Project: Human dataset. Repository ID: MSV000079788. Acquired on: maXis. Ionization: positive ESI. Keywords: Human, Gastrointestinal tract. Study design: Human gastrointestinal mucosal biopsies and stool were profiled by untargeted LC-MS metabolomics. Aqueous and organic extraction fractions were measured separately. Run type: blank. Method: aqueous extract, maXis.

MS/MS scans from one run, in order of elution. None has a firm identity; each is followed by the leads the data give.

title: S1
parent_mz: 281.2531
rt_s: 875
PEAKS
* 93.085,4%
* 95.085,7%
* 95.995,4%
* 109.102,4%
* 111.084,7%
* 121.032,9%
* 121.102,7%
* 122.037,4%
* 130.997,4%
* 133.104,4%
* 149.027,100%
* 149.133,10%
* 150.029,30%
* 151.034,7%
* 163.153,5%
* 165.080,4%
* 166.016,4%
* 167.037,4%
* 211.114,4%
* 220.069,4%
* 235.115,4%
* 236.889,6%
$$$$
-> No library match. No formula scored well.

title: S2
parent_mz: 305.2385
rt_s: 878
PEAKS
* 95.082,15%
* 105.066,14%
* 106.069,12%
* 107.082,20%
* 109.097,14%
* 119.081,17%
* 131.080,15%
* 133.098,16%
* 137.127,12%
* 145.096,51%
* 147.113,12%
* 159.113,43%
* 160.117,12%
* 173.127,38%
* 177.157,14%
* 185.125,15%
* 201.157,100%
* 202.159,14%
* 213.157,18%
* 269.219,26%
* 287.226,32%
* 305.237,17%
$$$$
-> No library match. No formula scored well. Neutral losses: H2O to 287.226, 2 H2O to 269.219.

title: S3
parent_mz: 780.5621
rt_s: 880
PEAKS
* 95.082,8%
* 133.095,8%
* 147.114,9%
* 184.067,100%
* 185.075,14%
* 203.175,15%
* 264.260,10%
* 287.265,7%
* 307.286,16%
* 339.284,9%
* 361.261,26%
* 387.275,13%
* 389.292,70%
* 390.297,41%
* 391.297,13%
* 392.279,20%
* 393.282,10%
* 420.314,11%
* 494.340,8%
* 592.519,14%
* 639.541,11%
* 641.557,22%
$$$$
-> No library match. No formula scored well. Neutral losses: C2H8NO4P to 639.541. Low-mass fragments fit 133.095 C5H13N2O2+.
